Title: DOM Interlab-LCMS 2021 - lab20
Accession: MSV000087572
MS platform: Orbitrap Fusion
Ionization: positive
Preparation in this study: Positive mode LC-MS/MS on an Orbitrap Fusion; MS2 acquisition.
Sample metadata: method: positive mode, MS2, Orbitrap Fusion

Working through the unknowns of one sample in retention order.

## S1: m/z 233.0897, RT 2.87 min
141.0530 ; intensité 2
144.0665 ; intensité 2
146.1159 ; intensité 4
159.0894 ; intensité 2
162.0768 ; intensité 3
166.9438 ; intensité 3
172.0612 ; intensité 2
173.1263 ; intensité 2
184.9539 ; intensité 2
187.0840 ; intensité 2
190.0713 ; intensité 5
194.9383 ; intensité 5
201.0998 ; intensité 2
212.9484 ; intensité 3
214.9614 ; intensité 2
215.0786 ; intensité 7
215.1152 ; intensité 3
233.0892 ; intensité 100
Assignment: Ion formula probably C12H13N2O3+. (p = 0.89).
Peaks: 233.0892 C12H13N2O3+ precursor; 215.0786 C12H11N2O2+ (H2O lost); 190.0713 C10H10N2O2+•; 187.0840 C11H11N2O+ (CH2O2 lost); 172.0612 C10H8N2O+•; 162.0768 C9H10N2O+•; 159.0894 C10H11N2+ (C2H2O3 lost); 144.0665 C9H8N2+•; 141.0530 C7H9O3+ (C5H4N2 lost)

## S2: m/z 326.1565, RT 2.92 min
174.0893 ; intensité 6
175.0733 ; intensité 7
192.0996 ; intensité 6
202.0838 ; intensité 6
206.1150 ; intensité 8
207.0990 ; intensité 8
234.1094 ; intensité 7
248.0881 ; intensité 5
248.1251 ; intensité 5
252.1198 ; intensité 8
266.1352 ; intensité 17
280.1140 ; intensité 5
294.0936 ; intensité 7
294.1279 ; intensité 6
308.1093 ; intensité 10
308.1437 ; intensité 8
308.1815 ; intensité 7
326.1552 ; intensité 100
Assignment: Likely formula C16H23NO6 ([M+H]+, ion C16H24NO6+). (p = 0.85).
Peaks: 326.1552 C16H24NO6+ precursor; 280.1140 C14H18NO5+ (C2H6O lost); 266.1352 C14H20NO4+ (C2H4O2 lost); 252.1198 C13H18NO4+ (C3H6O2 lost); 248.1251 C14H18NO3+ (C2H6O3 lost); 248.0881 C13H14NO4+ (C3H10O2 lost); 234.1094 C13H16NO3+ (C3H8O3 lost); 207.0990 C12H15O3+; 206.1150 C12H16NO2+; 192.0996 C11H14NO2+; 175.0733 C11H11O2+; 174.0893 C11H12NO+

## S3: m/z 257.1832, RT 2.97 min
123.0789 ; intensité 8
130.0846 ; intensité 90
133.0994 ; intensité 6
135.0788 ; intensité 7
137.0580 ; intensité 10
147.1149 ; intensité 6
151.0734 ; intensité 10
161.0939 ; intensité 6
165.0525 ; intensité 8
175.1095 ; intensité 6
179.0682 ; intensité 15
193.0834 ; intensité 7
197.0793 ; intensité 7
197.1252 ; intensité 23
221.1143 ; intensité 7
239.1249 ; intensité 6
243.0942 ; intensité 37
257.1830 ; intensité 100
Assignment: Low-mass fragments fit 130.0846 C6H12NO2+, 123.0789 C8H11O+. Formula: undetermined. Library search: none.

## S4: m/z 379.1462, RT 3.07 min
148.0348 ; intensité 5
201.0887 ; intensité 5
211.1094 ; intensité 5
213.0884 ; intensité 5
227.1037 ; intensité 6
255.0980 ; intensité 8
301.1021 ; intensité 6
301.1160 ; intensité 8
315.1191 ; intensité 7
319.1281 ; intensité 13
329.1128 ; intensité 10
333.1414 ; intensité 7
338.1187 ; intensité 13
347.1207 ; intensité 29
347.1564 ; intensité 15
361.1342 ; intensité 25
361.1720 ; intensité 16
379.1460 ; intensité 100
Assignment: Ion formula probably C18H23N2O7+. This spectrum alone may not be enough to confirm it. (p = 0.64).
Peaks: 379.1460 C18H23N2O7+ precursor; 361.1342 C18H21N2O6+ (H2O lost); 347.1207 C17H19N2O6+ (CH4O lost); 338.1187 C16H20NO7+ (C2H3N lost); 333.1414 C17H21N2O5+ (CH2O2 lost); 255.0980 C16H15O3+; 227.1037 C15H15O2+; 213.0884 C14H13O2+; 211.1094 C15H15O+; 201.0887 C13H13O2+

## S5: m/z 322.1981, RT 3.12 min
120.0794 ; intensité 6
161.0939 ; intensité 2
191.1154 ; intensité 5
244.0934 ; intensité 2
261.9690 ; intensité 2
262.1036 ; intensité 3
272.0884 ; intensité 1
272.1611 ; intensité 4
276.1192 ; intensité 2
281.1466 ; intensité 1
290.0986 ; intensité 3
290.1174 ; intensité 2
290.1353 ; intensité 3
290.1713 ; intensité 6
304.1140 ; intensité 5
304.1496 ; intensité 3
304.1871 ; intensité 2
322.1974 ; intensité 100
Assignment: Ion formula probably C18H28NO4+.

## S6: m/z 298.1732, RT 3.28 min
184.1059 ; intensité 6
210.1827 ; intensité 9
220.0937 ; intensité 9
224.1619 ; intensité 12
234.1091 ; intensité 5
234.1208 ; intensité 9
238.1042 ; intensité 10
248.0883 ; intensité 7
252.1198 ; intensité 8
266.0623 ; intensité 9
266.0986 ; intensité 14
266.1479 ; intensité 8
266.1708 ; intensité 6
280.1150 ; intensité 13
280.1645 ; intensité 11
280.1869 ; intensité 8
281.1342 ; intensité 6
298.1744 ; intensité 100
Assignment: Losses from the precursor: CH4O to 266.1479. Formula: undetermined. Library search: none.

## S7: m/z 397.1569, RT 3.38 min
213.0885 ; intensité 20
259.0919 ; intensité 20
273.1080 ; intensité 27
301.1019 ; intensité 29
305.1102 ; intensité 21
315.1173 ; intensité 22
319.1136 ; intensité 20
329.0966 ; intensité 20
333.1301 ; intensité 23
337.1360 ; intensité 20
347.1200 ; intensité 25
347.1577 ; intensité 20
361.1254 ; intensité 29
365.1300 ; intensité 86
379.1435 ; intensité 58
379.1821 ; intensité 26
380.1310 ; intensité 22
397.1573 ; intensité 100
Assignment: Losses from the precursor: NH3 to 380.1310, CH4O to 365.1300, C2H4O2 to 337.1360. Formula: undetermined. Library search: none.

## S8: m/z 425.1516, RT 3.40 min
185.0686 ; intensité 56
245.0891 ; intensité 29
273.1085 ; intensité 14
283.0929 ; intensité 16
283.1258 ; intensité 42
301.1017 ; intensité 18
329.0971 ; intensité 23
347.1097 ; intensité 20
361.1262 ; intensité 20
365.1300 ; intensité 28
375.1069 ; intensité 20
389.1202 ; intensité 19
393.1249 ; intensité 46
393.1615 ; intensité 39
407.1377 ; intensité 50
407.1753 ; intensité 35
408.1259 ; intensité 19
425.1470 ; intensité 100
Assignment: Losses from the precursor: CH4O to 393.1249, C2H4O2 to 365.1300, C6H12O6 to 245.0891. Formula: undetermined. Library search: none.

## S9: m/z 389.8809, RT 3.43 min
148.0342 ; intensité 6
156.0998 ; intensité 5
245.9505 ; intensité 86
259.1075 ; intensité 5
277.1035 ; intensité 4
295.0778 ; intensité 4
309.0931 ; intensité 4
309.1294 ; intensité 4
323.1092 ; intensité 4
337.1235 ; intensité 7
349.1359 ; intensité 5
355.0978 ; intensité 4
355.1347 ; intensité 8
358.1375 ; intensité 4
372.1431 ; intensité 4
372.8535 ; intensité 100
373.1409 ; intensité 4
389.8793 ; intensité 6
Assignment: Losses from the precursor: NH3 to 372.8535. Low-mass fragments fit 156.0998 C8H14NO2+. Formula: undetermined. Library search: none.

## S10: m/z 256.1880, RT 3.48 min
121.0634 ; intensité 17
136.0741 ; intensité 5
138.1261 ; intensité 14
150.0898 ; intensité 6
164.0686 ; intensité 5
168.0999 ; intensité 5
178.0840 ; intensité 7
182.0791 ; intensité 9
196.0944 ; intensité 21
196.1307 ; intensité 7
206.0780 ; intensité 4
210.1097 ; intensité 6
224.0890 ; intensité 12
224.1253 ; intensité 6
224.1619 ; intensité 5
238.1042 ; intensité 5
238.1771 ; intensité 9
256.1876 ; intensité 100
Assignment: Ion formula probably C14H26NO3+.

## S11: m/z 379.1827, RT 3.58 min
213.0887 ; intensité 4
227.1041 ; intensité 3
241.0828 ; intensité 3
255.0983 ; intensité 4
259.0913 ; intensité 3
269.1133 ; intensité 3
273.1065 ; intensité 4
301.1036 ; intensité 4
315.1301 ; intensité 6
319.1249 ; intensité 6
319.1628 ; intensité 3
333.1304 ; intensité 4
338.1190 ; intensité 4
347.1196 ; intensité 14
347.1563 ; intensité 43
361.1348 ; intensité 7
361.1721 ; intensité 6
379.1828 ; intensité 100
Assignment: Losses from the precursor: H2O to 361.1721, CH4O to 347.1563. Formula: undetermined. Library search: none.

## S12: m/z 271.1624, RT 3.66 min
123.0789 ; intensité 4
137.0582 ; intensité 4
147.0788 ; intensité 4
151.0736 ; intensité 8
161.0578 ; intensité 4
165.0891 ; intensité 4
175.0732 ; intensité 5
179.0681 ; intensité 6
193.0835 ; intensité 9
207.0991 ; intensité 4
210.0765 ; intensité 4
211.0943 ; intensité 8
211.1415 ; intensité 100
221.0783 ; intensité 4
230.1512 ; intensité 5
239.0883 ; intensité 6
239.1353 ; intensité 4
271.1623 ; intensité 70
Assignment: Ion formula probably C13H23N2O4+. Another ion of the same compound would help confirm this. (p = 0.76).
Peaks: 271.1623 C13H23N2O4+ precursor; 211.1415 C11H19N2O2+ (C2H4O2 lost); 211.0943 C11H15O4+ (C2H8N2 lost); 193.0835 C11H13O3+ (C2H10N2O lost); 179.0681 C10H11O3+ (C3H12N2O lost); 175.0732 C11H11O2+ (C2H12N2O2 lost); 165.0891 C10H13O2+; 151.0736 C9H11O2+

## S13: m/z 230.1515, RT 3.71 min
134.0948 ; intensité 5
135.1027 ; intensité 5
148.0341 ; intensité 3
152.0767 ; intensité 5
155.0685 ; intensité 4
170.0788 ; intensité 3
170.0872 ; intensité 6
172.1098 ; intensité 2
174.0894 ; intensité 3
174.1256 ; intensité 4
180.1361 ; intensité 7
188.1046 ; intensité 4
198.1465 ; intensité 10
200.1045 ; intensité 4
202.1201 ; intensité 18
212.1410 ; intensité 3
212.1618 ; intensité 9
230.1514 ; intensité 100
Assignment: Ion formula probably C15H20NO+.

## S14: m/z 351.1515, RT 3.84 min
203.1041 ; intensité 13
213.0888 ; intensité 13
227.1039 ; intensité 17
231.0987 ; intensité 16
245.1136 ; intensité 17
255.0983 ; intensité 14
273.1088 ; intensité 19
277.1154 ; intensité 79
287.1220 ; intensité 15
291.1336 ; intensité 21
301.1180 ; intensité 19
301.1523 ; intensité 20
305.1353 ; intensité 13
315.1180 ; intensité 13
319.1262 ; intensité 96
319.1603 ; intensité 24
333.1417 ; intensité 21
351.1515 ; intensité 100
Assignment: Ion formula probably C17H23N2O6+. This spectrum alone may not be enough to confirm it. (p = 0.65).
Peaks: 351.1515 C17H23N2O6+ precursor; 333.1417 C17H21N2O5+ (H2O lost); 319.1262 C16H19N2O5+ (CH4O lost); 277.1154 C14H17N2O4+ (C3H6O2 lost); 273.1088 C16H17O4+ (CH6N2O2 lost); 255.0983 C16H15O3+ (CH8N2O3 lost); 245.1136 C15H17O3+; 231.0987 C14H15O3+; 227.1039 C15H15O2+; 213.0888 C14H13O2+; 203.1041 C13H15O2+

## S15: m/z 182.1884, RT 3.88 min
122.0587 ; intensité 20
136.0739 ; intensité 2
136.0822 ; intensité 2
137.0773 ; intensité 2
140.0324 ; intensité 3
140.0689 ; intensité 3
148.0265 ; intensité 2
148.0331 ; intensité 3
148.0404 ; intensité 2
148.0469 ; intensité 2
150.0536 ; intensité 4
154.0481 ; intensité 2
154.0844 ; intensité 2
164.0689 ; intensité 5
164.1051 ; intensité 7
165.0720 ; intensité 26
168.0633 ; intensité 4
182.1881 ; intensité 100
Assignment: Ion formula probably C12H24N+.

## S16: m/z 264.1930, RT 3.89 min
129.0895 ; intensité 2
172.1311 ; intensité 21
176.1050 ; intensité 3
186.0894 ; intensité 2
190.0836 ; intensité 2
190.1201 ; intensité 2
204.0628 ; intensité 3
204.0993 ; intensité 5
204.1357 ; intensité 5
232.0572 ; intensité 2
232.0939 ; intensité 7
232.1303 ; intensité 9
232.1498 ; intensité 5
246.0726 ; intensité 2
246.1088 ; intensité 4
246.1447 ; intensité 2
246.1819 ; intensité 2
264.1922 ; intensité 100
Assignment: Likely formula C16H25NO2 ([M+H]+, ion C16H26NO2+).

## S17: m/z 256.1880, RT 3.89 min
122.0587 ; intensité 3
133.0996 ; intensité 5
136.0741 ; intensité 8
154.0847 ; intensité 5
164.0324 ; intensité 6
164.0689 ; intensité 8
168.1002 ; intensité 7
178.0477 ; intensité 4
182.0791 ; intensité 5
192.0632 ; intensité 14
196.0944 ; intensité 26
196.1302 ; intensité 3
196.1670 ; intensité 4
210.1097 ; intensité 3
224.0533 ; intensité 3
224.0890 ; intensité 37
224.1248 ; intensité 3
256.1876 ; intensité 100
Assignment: Losses from the precursor: C2H4O2 to 196.1670. Low-mass fragments fit 168.1002 C9H14NO2+, 154.0847 C8H12NO2+. Formula: undetermined. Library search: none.

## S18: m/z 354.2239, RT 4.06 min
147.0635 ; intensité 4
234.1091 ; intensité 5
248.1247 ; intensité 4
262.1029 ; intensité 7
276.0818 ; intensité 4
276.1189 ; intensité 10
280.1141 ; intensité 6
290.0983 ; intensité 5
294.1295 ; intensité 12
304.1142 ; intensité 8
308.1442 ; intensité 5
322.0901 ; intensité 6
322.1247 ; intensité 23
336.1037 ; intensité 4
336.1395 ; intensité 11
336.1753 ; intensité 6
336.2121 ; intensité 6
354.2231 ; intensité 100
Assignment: Ion formula probably C19H32NO5+. This spectrum alone may not be enough to confirm it.

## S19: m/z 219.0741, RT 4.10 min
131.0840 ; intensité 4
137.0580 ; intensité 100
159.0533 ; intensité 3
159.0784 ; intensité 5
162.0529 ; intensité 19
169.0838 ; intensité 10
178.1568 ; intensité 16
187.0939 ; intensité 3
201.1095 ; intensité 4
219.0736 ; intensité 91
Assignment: Likely formula C11H10N2O3 ([M+H]+, ion C11H11N2O3+). (p = 0.72).
Peaks: 219.0736 C11H11N2O3+ precursor; 162.0529 C9H8NO2+ (C2H3NO lost); 137.0580 C8H9O2+ (C3H2N2O lost)
Structure candidates for C11H10N2O3 [M+H]+, most likely first: COC(=O)Cn1cnc2ccccc2c1=O 16%; something else 84%

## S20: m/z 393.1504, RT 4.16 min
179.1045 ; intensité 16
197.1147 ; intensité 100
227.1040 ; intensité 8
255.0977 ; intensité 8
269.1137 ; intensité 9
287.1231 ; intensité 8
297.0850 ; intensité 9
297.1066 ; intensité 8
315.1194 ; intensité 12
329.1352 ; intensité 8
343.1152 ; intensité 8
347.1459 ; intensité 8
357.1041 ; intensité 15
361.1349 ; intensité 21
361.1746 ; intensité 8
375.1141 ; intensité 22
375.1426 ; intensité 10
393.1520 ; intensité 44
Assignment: Likely formula C20H24O8 ([M+H]+, ion C20H25O8+). (p = 0.82).
Peaks: 393.1520 C20H25O8+ precursor; 347.1459 C19H23O6+ (CH2O2 lost); 329.1352 C19H21O5+ (CH2O2 + H2O lost); 315.1194 C18H19O5+ (C2H6O3 lost); 269.1137 C17H17O3+; 255.0977 C16H15O3+; 227.1040 C15H15O2+; 197.1147 C11H17O3+; 179.1045 C11H15O2+

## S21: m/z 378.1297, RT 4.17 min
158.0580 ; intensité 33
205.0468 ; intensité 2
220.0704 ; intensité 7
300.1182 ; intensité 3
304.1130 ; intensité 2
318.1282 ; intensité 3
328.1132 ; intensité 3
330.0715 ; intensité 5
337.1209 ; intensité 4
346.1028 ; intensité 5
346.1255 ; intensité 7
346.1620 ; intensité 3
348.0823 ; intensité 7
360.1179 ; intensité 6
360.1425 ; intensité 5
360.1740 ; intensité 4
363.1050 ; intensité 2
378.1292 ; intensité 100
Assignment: Likely formula C22H19NO5 ([M+H]+, ion C22H20NO5+). (p = 0.79).
Peaks: 378.1292 C22H20NO5+ precursor; 360.1179 C22H18NO4+ (H2O lost); 348.0823 C20H14NO5+ (C2H6 lost); 346.1028 C21H16NO4+ (CH4O lost); 330.0715 C20H12NO4+ (C2H8O lost); 328.1132 C18H18NO5+ (C4H2 lost); 220.0704 C12H12O4+•; 205.0468 C11H9O4+; 158.0580 C10H8NO+

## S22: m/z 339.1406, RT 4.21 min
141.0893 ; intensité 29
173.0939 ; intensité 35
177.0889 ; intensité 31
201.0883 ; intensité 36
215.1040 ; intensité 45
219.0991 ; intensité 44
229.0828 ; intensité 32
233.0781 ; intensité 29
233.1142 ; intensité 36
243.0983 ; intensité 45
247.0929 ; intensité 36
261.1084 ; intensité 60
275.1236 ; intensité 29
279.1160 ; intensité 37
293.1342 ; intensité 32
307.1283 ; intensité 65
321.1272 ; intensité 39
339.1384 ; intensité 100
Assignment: Likely formula C17H22O7 ([M+H]+, ion C17H23O7+). (p = 0.93).
Peaks: 339.1384 C17H23O7+ precursor; 293.1342 C16H21O5+ (CH2O2 lost); 275.1236 C16H19O4+ (CH2O2 + H2O lost); 261.1084 C15H17O4+ (C2H6O3 lost); 247.0929 C14H15O4+ (C3H8O3 lost); 243.0983 C15H15O3+ (C2H8O4 lost); 233.1142 C14H17O3+; 233.0781 C13H13O4+; 229.0828 C14H13O3+; 219.0991 C13H15O3+; 215.1040 C14H15O2+; 201.0883 C13H13O2+; 177.0889 C11H13O2+; 173.0939 C12H13O+; 141.0893 C8H13O2+

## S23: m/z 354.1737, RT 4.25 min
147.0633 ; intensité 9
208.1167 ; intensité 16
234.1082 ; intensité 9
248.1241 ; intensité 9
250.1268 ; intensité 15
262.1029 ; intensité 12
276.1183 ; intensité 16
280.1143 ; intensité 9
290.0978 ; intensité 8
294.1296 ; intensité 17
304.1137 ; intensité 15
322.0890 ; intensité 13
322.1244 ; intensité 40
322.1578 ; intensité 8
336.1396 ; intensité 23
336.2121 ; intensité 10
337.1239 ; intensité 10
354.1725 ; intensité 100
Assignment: Losses from the precursor: C6H10O4 to 208.1167. Low-mass fragments fit 147.0633 C6H11O4+. Formula: undetermined. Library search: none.

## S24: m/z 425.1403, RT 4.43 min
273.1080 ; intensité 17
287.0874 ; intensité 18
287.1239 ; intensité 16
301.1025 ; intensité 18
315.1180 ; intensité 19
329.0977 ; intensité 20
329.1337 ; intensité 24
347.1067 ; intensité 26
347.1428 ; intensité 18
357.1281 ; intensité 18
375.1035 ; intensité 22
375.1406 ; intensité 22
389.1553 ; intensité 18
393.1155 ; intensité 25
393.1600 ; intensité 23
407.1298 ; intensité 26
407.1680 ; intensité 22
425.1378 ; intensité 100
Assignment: Ion formula C20H25O10+; adduct and structure open. (p = 0.99).
Peaks: 425.1378 C20H25O10+ precursor; 407.1298 C20H23O9+ (H2O lost); 375.1035 C19H19O8+ (CH6O2 lost); 329.1337 C19H21O5+ (CH4O5 lost); 329.0977 C18H17O6+ (C2H8O4 lost); 315.1180 C18H19O5+; 301.1025 C17H17O5+; 287.1239 C17H19O4+; 287.0874 C16H15O5+; 273.1080 C16H17O4+

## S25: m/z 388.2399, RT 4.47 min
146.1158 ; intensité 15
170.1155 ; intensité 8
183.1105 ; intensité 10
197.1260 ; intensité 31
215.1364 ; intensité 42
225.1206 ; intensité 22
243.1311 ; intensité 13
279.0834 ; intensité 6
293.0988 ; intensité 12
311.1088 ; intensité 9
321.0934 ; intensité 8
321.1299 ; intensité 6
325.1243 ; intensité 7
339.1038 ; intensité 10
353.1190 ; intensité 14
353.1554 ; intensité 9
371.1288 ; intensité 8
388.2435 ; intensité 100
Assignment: Ranked ion formulas (unconfirmed): C18H34N3O6+ (49% of fragment height). If right, neutral C18H33N3O6, [M+H]+. If C18H34N3O6+: peaks explained: 243.1311 C11H19N2O4+, 225.1206 C11H17N2O3+, 215.1364 C10H19N2O3+, 197.1260 C10H17N2O2+, 183.1105 C9H15N2O2+, 170.1155 C9H16NO2+, 146.1158 C7H16NO2+. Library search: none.
